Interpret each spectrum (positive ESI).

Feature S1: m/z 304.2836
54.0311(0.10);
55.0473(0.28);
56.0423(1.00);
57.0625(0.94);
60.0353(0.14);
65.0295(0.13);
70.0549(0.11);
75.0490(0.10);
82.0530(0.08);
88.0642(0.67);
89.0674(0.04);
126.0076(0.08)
Best ion formula, uncertain: C17H38NO3+. Another ion of the same compound would help confirm this. Much of the strong signal is not assigned to this ion. Elutes at 2.1 min.

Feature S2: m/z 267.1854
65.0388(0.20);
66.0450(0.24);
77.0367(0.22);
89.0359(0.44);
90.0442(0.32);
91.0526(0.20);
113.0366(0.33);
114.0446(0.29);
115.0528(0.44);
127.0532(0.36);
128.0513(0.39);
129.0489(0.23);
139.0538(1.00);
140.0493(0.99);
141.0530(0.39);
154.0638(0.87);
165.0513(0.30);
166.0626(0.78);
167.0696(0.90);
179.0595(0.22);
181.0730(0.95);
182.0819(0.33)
Probably not a sample metabolite as such: calcium adduct ion, CaC14H29NO+. Confidence 0.55. Elutes at 1.7 min.

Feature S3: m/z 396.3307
55.0535(0.38) "C4H7+";
57.0693(1.00) "C4H9+";
58.0730(0.19);
61.0313(0.07);
69.0661(0.11);
70.0711(0.04);
71.0881(0.31);
79.0514(0.13);
89.0578(0.16) "C4H9O2+";
123.9791(0.07);
153.0647(0.04);
156.0868(0.08);
196.1052(0.11);
211.1378(0.11);
367.2158(0.05)
Likely formula C20H42O6 ([M+NH4]+, ion C20H46NO6+). A better scan would help confirm this. Confidence 0.72. Elutes at 2.3 min.
Chance of each structure for C20H42O6 [M+NH4]+: 0.27 2-[2-[2-[2-(2-decoxyethoxy)ethoxy]ethoxy]ethoxy]ethanol, CCCCCCCCCCOCCOCCOCCOCCOCCO; 0.04 CCCCCCC(C)CCOCCOCCOCCOCCOCCO; 0.69 something else

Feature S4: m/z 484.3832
55.0534(0.27) "C4H7+";
57.0694(1.00) "C4H9+";
58.0699(0.27);
63.0303(0.06);
71.0842(0.56) "C5H11+";
73.0636(0.10) "C4H9O+";
81.0723(0.09);
83.0480(0.11) "C5H7O+";
83.0844(0.07) "C6H11+";
85.1014(0.48) "C6H13+";
87.0436(0.15) "C4H7O2+";
89.0593(0.86) "C4H9O2+";
90.0621(0.07);
91.0523(0.19) "C7H7+";
122.0279(0.21);
166.0427(0.10);
205.0909(0.07);
235.8218(0.11);
289.1614(0.06)
Likely formula C24H50O8 ([M+NH4]+, ion C24H54NO8+). Confidence 0.87. Elutes at 2.3 min.
Chance of each structure for C24H50O8 [M+NH4]+: 0.50 CCCCCCCCCCOCCOCCOCCOCCOCCOCCOCCO; 0.05 CC(C)CCCCCCCOCCOCCOCCOCCOCCOCCOCCO; 0.04 CCCCCCCCOCCOCCOCCOCCOCCOCCOCCOCC; 0.41 something else

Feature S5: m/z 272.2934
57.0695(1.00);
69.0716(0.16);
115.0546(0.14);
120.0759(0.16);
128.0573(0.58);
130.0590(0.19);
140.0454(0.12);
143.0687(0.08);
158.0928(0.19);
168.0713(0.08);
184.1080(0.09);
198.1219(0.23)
Best ion formula, uncertain: C17H38NO+. A better scan would help confirm this. Much of the strong signal is not assigned to this ion. Elutes at 2.3 min.

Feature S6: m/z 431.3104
55.0174(0.11) "C3H3O+";
55.0538(0.59) "C4H7+";
56.0115(0.12) "C2H2NO+";
57.0700(0.30) "C4H9+";
60.0442(1.00) "C2H6NO+";
67.0534(0.09) "C5H7+";
68.0546(0.04);
69.0426(0.07);
69.0682(0.17) "C5H9+";
70.0286(0.38) "C3H4NO+";
71.0846(0.06) "C5H11+";
79.0530(0.05) "C6H7+";
81.0677(0.13);
83.0814(0.12);
84.0463(0.05);
88.0411(0.06);
93.0723(0.06);
95.0850(0.12) "C7H11+";
106.0503(0.17) "C3H8NO3+";
107.0880(0.06);
116.0310(0.14);
181.0776(0.05)
Likely formula C22H42N2O6 ([M+H]+, ion C22H43N2O6+). Confidence 0.70. Elutes at 2.2 min.
Chance of each structure for C22H42N2O6 [M+H]+: 0.30 N-3-hydroxy-13-methyl-hexadecanoyl glycyl-serine, CC(C)CCCCCCCCCCCC(O)CC(=O)NCC(=O)NC(CO)C(=O)O; 0.05 CCCCCCCCCCCCCCC(O)CC(=O)NCC(=O)NC(CO)C(=O)O (in silico); 0.04 CCCC(C)CCCCCCCCCC(O)CC(=O)NCC(=O)NC(CO)C(=O)O; 0.61 something else

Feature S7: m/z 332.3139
53.0372(0.14) "C4H5+";
56.0500(0.98) "C3H6N+";
57.0700(1.00) "C4H9+";
58.0741(0.12);
60.0421(0.23);
66.0438(0.11);
68.0456(0.10);
77.0375(0.10) "C6H5+";
79.0509(0.09);
88.0776(0.25);
106.0650(0.11);
115.0532(0.10);
119.0472(0.15);
147.0757(0.10);
172.1135(0.17);
177.0596(0.11);
204.0828(0.20);
209.0979(0.13);
217.0877(0.16);
219.0885(0.11);
235.1000(0.09);
266.1050(0.10)
Composition C19H42NO3+; not identified further. A better scan would help confirm this. Confidence 0.95. Elutes at 2.3 min.
Chance of each structure for C19H41NO3 [M+H]+: 0.11 CCCCCCCCCCCCCCC[N+]([O-])(CCO)CCO (in silico); 0.04 2-[3-dodecoxypropyl(2-hydroxyethyl)amino]ethanol, CCCCCCCCCCCCOCCCN(CCO)CCO; 0.03 CCCCCCCCCCCCCCOCN(CCO)CCO (in silico); 0.82 something else

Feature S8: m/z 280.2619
53.0379(0.22) "C4H5+";
55.0177(0.12) "C3H3O+";
55.0539(1.00) "C4H7+";
56.0458(0.05);
56.0561(0.13);
65.0379(0.32) "C5H5+";
66.0411(0.13);
67.0534(0.79) "C5H7+";
68.0266(0.09);
69.0675(0.04);
77.0359(0.06);
79.0515(0.46);
81.0721(0.26);
91.0530(0.24) "C7H7+";
97.0248(0.20);
120.0851(0.05);
134.0572(0.05);
150.0570(0.05);
152.0690(0.18);
157.0892(0.13);
219.0896(0.10);
257.0948(0.06)
Best ion formula, uncertain: C18H34NO+. A better scan would help confirm this. Confidence 0.88. Elutes at 2.4 min.

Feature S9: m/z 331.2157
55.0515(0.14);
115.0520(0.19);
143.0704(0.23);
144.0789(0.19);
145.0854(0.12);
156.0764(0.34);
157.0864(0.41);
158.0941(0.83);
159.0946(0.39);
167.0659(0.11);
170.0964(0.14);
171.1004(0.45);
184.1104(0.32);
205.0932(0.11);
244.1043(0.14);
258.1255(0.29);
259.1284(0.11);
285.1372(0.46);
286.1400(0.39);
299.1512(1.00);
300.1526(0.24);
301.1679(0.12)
Best ion formula, uncertain: C23H27N2+. A better scan would help confirm this. Much of the strong signal is not assigned to this ion. Elutes at 1.7 min.

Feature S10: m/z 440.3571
55.0556(0.13) "C4H7+";
57.0695(1.00) "C4H9+";
69.0704(0.06) "C5H9+";
71.0880(0.06);
89.0560(0.13);
184.0988(0.06);
194.0909(0.12);
196.0821(0.04) "C6H14NO6+";
209.0883(0.06);
246.0903(0.07);
251.0076(0.05);
269.0989(0.06)
Tentatively CCCCCCCCCCOCCOCCOCCOCCOCCOCCO or a related isomer (C22H46O7, [M+NH4]+). A better scan would help confirm this. Confidence 0.65. Elutes at 2.3 min.
Chance of each structure for C22H46O7 [M+NH4]+: 0.65 CCCCCCCCCCOCCOCCOCCOCCOCCOCCO; 0.35 something else

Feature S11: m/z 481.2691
57.0673(0.45);
88.0229(0.10);
91.0551(0.50) "C7H7+";
101.9611(0.71);
105.0661(1.00);
126.9654(0.18);
127.9803(0.12);
136.0174(0.13);
147.8925(0.11);
204.0878(0.15);
296.2009(0.17);
301.0896(0.18)
Best ion formula, uncertain: C24H43NaO6P+. Another ion of the same compound would help confirm this. Confidence 0.68. Elutes at 2.3 min.

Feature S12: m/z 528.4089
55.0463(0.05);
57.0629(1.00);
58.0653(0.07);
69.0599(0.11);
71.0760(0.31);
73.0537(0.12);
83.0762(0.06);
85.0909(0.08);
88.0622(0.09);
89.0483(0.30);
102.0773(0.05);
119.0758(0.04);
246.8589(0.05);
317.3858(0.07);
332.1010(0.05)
Best ion formula, uncertain: C26H58NO9+. A better scan would help confirm this. Much of the strong signal is not assigned to this ion. Elutes at 2.3 min.

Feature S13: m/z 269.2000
53.0389(0.14) "C4H5+";
54.0332(0.08) "C3H4N+";
65.0382(0.10) "C5H5+";
66.0469(0.09);
77.0371(0.17) "C6H5+ phenyl";
78.0421(0.08);
80.0486(1.00) "C5H6N+";
81.0563(0.12);
91.0535(0.07) "C7H7+";
93.0567(0.31);
105.0436(0.09) "C6H5N2+";
107.0600(0.80) "C6H7N2+";
108.0677(0.10);
119.0676(0.10);
129.0624(0.08);
130.0675(0.15);
144.0733(0.09);
166.0657(0.16);
167.0723(0.08);
168.0773(0.09);
182.0902(0.09);
184.1046(0.08)
[M+H]+ of C18H24N2, probably 6PPD, CC(C)CC(C)Nc1ccc(Nc2ccccc2)cc1. Confidence 0.86. Elutes at 1.8 min.
Chance of each structure for C18H24N2 [M+H]+: 0.86 6PPD, CC(C)CC(C)Nc1ccc(Nc2ccccc2)cc1; 0.04 4-N-hexan-2-yl-1-N-phenylbenzene-1,4-diamine, CCCCC(C)Nc1ccc(Nc2ccccc2)cc1; 0.10 something else

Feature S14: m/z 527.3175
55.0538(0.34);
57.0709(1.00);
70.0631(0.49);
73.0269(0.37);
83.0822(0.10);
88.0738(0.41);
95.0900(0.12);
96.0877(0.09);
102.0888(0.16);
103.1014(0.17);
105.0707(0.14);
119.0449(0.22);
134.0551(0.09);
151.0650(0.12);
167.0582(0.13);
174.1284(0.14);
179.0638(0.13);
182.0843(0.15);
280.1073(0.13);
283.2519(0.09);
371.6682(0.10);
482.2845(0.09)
Composition C26H48NaO9+; not identified further. Another ion of the same compound would help confirm this. Elutes at 2.4 min.

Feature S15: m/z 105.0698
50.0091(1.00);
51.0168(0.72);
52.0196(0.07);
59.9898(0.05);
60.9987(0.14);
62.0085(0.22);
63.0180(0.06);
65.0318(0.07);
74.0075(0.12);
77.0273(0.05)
Composition C8H9+; not identified further. Much of the strong signal is not assigned to this ion. Elutes at 1.9 min.

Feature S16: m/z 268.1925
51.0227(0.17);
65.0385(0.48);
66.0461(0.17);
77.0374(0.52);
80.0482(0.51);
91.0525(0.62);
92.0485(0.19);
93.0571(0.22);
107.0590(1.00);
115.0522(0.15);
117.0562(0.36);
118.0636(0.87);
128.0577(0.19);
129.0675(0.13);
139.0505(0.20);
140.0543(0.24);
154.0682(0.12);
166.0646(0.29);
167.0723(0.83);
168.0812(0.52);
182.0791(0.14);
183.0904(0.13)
Low-mass fragments fit 65.0385 C5H5+. Formula: undetermined. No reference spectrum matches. Elutes at 1.8 min.

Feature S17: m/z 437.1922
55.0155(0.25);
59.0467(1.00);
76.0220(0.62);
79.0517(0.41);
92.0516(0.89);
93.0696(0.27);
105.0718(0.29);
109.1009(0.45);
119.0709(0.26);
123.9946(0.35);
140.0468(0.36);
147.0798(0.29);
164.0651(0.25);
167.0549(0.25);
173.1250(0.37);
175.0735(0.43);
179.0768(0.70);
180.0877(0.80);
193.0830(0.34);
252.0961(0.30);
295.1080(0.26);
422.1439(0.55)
Best ion formula, uncertain: C24H30NaO6+. A better scan would help confirm this. Much of the strong signal is not assigned to this ion. Elutes at 2.2 min.

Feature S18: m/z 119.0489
50.0147(0.58);
51.0226(0.86) "C4H3+";
59.9972(0.29);
61.0079(0.76);
62.0148(0.77);
62.0383(0.04);
63.0203(1.00);
65.0349(0.73)
Likely formula C8H6O ([M+H]+, ion C8H7O+). Confidence 0.90. Elutes at 2.2 min.

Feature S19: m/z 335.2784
55.0517(0.18);
57.0696(1.00) "C4H9+";
67.0536(0.04) "C5H7+";
87.0407(0.13);
91.0493(0.09);
116.0536(0.08);
239.0504(0.08)
Best ion formula, uncertain: C18H39O5+. Confidence 0.81. Elutes at 2.3 min.
Chance of each structure for C18H38O5 [M+H]+: 0.11 2-[2-[2-(2-decoxyethoxy)ethoxy]ethoxy]ethanol, CCCCCCCCCCOCCOCCOCCOCCO; 0.89 something else

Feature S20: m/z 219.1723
51.0221(0.43) "C4H3+";
53.0383(0.58) "C4H5+";
56.0586(0.19);
56.9411(0.15);
63.0221(0.18) "C5H3+";
65.0370(0.22) "C5H5+";
71.9504(0.51);
77.0373(1.00) "C6H5+";
79.0507(0.27);
81.0718(0.11);
91.0547(0.57) "C7H7+";
92.0612(0.30);
95.0683(0.12);
107.0454(0.22);
115.0546(0.49) "C9H7+";
116.0591(0.19);
119.0853(0.19) "C9H11+";
127.0510(0.13);
129.0633(0.22);
131.0691(0.23);
139.0514(0.47);
189.0674(0.18)
Composition C15H23O+; not identified further. A better scan would help confirm this. Confidence 0.97. Elutes at 1.8 min.

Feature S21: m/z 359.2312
53.0334(0.29);
57.0625(0.27);
59.0048(0.13);
67.0461(0.33);
79.0465(0.18);
81.0606(0.59);
105.0618(0.13);
115.0411(0.97);
116.0368(0.23);
116.0531(0.14);
117.0443(0.79) "C7H5N2+";
118.0479(0.31);
130.0506(0.21) "C5H8NO3+";
131.0556(0.20);
132.0652(1.00) "C5H10NO3+";
133.0676(0.20);
142.0488(0.33) "C6H8NO3+";
143.0558(0.60);
144.0276(0.81);
145.0353(0.61);
157.0666(0.13);
160.0616(0.34)
Likely formula C21H30N2O3 ([M+H]+, ion C21H31N2O3+). Likely class: Carboxylic acids and derivatives. A better scan would help confirm this. Confidence 0.92. Elutes at 2.3 min.
Chance of each structure for C21H30N2O3 [M+H]+: 0.16 CCCCCCCCC(=O)NC(Cc1c[nH]c2ccccc12)C(=O)OC (in silico); 0.84 something else

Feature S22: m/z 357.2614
51.0225(0.15) "C4H3+";
55.0538(1.00) "C4H7+";
57.0316(0.20);
57.0683(0.14) "C4H9+";
65.0379(0.23) "C5H5+";
68.0539(0.11);
69.0715(0.37);
77.0380(0.04) "C6H5+";
79.0558(0.25);
81.0680(0.09) "C6H9+";
82.0459(0.09);
83.0827(0.19);
88.0176(0.30);
91.0554(0.09) "C7H7+";
106.0690(0.10);
142.0631(0.27);
155.0671(0.06)
Likely formula C20H36O5 ([M+H]+, ion C20H37O5+). A better scan would help confirm this. Confidence 0.71. Elutes at 2.4 min.

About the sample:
Species: Antarctic bacteria
Instrument: Agilent QTOF
Sample metadata: medium: ISP4
Data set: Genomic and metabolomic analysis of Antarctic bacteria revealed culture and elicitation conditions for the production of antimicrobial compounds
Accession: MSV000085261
